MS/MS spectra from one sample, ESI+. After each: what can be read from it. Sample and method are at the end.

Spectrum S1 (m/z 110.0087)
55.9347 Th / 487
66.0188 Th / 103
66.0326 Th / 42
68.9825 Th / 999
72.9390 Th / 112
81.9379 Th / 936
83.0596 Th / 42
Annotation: Likely inorganic or metal-containing ion.

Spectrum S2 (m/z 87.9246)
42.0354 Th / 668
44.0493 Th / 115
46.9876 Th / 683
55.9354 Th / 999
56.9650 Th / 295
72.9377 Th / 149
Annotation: Likely inorganic or metal-containing ion.

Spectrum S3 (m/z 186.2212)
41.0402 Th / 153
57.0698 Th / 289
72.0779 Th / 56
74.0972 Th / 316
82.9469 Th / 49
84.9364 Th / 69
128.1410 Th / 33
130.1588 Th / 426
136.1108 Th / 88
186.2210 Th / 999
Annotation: Tentative composition C12H28N+. The call may need more than this one scan.
Peaks:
  186.2210: C12H28N+ precursor
  130.1588: C8H20N+
  74.0972: C4H12N+
  57.0698: C4H9+

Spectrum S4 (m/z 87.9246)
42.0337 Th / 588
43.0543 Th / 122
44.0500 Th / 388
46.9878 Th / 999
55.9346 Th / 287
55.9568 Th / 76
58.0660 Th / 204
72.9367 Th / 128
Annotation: Likely inorganic or metal-containing ion.

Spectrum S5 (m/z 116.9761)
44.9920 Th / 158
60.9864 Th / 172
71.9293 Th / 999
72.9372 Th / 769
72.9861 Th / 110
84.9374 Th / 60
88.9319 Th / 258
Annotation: Likely inorganic or metal-containing ion.

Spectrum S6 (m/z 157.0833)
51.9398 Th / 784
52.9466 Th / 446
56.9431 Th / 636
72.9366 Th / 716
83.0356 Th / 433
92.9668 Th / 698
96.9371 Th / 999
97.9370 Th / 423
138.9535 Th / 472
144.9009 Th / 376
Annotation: No formula scored well. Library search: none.

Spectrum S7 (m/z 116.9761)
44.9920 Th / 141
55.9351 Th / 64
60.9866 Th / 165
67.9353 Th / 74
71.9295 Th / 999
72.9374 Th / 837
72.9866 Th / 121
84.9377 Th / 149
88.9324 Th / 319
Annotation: Likely inorganic or metal-containing ion.

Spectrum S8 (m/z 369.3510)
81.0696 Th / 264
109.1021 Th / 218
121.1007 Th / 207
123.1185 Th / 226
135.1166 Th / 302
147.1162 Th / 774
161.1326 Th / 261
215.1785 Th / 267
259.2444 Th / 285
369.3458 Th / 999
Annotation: Fragments with one fitting formula: 161.1326 C12H17+, 147.1162 C11H15+, 135.1166 C10H15+, 121.1007 C9H13+, 81.0696 C6H9+. No formula scored well. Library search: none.

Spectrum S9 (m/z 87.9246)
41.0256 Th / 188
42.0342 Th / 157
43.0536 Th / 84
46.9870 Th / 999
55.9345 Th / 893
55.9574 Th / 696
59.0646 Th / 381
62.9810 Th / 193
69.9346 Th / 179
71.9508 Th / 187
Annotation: Likely inorganic or metal-containing ion.

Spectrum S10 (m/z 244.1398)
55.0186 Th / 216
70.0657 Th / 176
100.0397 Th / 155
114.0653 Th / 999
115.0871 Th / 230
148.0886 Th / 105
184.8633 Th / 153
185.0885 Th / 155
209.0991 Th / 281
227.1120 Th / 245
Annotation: Precursor loses NH3 to 227.1120. Candidate ion formulas, none certain: C9H18N5O3+ (score 0.62, explains 61%). If right, neutral C9H17N5O3, [M+H]+. If C9H18N5O3+: fragments: 227.1120 C9H15N4O3+, 115.0871 C5H11N2O+, 114.0653 C4H8N3O+, 100.0397 C4H6NO2+, 70.0657 C4H8N+, 55.0186 C3H3O+. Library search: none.

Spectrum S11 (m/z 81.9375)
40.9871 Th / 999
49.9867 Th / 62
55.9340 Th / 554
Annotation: Likely inorganic or metal-containing ion.

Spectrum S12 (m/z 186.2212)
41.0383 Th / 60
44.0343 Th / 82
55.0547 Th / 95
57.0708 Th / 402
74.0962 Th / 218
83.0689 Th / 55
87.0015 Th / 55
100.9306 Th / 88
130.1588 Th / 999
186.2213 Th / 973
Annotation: Tentative composition C12H28N+. The call may need more than this one scan.
Peaks:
  186.2213: C12H28N+ precursor
  130.1588: C8H20N+
  74.0962: C4H12N+
  55.0547: C4H7+
  41.0383: C3H5+

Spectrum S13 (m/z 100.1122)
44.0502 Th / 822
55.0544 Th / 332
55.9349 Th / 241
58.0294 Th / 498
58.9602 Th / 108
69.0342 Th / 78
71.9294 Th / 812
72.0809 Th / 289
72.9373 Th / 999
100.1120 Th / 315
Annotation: Likely formula C6H13N ([M+H]+, ion C6H14N+). Much of the strong signal is not assigned to this ion.

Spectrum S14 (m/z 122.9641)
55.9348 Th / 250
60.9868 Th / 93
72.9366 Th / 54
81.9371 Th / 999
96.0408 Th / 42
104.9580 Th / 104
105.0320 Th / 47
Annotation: Likely inorganic or metal-containing ion.

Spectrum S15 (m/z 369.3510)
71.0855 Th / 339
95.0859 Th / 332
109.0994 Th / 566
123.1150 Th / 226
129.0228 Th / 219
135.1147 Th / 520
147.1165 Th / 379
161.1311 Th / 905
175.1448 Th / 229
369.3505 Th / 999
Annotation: The ion is C27H45+.

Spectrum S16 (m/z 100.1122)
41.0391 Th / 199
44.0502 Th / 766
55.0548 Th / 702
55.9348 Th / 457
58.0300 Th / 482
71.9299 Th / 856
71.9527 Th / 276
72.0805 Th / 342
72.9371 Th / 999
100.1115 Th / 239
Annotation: Likely formula C6H13N ([M+H]+, ion C6H14N+). Much of the strong signal is not assigned to this ion.

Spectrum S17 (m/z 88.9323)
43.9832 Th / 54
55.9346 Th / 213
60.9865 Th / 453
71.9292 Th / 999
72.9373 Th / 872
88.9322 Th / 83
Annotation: Likely inorganic or metal-containing ion.

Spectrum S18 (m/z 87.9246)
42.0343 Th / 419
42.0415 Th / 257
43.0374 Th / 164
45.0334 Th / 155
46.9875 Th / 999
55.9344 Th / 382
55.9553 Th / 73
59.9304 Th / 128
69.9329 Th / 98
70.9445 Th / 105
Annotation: Likely inorganic or metal-containing ion.

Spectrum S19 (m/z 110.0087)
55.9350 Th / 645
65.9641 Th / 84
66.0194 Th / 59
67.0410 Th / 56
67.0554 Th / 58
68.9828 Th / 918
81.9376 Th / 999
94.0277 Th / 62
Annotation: Likely inorganic or metal-containing ion.

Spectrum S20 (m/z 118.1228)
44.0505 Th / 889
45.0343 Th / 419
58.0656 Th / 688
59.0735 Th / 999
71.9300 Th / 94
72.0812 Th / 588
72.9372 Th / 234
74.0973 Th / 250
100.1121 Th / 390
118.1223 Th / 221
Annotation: [M+H]+ of C6H15NO, probably N,N-Diethylethanolamine, CCN(CC)CCO. Class: Organonitrogen compounds.
Ranked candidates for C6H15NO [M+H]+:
  N,N-Diethylethanolamine, CCN(CC)CCO: 0.79
  not listed: 0.21
Peaks:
  118.1223: C6H16NO+ precursor
  100.1121: C6H14N+
  74.0973: C4H12N+
  72.0812: C4H10N+
  58.0656: C3H8N+
  45.0343: C2H5O+

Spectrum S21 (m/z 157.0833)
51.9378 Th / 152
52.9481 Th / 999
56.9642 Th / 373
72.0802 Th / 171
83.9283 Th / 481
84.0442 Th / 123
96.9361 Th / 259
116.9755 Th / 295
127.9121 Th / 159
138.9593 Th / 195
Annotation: Fragments with one fitting formula: 84.0442 C4H6NO+. No formula scored well. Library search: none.

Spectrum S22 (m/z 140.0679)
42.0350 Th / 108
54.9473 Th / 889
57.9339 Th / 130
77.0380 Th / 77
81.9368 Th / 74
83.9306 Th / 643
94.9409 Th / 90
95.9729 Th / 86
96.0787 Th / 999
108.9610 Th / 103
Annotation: Precursor loses CO2 to 96.0787. No formula scored well. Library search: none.

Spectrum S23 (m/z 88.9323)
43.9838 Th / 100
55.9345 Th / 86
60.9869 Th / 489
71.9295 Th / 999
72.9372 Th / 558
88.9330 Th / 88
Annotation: Likely inorganic or metal-containing ion.

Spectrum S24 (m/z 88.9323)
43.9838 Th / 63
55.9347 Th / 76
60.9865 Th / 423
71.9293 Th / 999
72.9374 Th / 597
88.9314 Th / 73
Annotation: Likely inorganic or metal-containing ion.

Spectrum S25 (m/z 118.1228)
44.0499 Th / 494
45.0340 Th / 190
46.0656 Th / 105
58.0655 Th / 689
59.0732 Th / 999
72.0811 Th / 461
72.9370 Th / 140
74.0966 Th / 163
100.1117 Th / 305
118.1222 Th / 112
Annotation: [M+H]+ of C6H15NO, probably N,N-Diethylethanolamine, CCN(CC)CCO. Class: Organonitrogen compounds.
Ranked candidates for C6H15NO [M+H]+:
  N,N-Diethylethanolamine, CCN(CC)CCO: 0.80
  not listed: 0.20
Peaks:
  118.1222: C6H16NO+ precursor
  100.1117: C6H14N+
  74.0966: C4H12N+
  72.0811: C4H10N+
  58.0655: C3H8N+
  46.0656: C2H8N+
  45.0340: C2H5O+
  44.0499: C2H6N+

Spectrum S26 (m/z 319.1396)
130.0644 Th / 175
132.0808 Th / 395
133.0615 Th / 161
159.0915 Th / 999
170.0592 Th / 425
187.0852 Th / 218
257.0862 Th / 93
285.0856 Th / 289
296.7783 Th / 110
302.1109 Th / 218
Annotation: [M+H]+ of C15H18N4O4; probably Trp-Asn, NC(=O)CC(NC(=O)C(N)Cc1c[nH]c2ccccc12)C(=O)O or a near isomer. Class: Carboxylic acids and derivatives.
Ranked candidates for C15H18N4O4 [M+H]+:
  Trp-Asn, NC(=O)CC(NC(=O)C(N)Cc1c[nH]c2ccccc12)C(=O)O: 0.76
  not listed: 0.24
Peaks:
  302.1109: C15H16N3O4+
  187.0852: C11H11N2O+
  170.0592: C11H8NO+
  159.0915: C10H11N2+
  132.0808: C9H10N+
  130.0644: C9H8N+

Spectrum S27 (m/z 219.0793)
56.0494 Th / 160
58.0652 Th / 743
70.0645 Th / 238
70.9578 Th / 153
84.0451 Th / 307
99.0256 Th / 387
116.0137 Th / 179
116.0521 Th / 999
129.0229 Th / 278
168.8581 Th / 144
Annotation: Likely formula C8H14N2O3S ([M+H]+, ion C8H15N2O3S+). Class: Carboxylic acids and derivatives.
Peaks:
  116.0521: C5H10NS+
  99.0256: C5H7S+
  84.0451: C4H6NO+
  70.0645: C4H8N+
  58.0652: C3H8N+
  56.0494: C3H6N+

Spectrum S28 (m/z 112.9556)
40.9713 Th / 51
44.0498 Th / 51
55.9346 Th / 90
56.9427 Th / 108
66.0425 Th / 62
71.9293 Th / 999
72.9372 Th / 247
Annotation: Likely inorganic or metal-containing ion.

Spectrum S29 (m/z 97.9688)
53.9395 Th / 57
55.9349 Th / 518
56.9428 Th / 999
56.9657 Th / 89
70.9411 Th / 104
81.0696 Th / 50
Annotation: Likely inorganic or metal-containing ion.

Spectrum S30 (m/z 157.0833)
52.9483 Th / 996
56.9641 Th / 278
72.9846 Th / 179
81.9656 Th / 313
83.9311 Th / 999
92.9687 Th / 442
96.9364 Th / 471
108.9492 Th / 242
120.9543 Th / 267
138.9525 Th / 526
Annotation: Likely inorganic or metal-containing ion.

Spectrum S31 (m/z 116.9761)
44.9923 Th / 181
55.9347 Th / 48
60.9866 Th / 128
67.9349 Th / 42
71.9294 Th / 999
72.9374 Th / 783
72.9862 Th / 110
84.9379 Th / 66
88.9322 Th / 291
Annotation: Likely inorganic or metal-containing ion.

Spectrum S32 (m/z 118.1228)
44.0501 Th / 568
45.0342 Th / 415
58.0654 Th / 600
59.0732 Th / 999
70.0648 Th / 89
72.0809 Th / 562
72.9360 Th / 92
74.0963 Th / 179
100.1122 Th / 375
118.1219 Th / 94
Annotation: [M+H]+ of C6H15NO, probably N,N-Diethylethanolamine, CCN(CC)CCO. Class: Organonitrogen compounds.
Ranked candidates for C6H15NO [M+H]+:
  N,N-Diethylethanolamine, CCN(CC)CCO: 0.79
  not listed: 0.21
Peaks:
  118.1219: C6H16NO+ precursor
  100.1122: C6H14N+
  74.0963: C4H12N+
  72.0809: C4H10N+
  70.0648: C4H8N+
  58.0654: C3H8N+
  45.0342: C2H5O+
  44.0501: C2H6N+

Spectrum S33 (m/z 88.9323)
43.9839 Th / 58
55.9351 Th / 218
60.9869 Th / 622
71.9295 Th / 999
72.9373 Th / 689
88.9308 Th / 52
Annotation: Likely inorganic or metal-containing ion.

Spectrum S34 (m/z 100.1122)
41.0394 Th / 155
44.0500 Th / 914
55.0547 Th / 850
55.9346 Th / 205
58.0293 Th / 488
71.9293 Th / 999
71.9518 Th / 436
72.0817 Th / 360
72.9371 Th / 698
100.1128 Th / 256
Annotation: Likely formula C6H13N ([M+H]+, ion C6H14N+).

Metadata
Organism or sample type: Homo sapiens
Acquired on: 6545 Q-TOF LC/MS
Project: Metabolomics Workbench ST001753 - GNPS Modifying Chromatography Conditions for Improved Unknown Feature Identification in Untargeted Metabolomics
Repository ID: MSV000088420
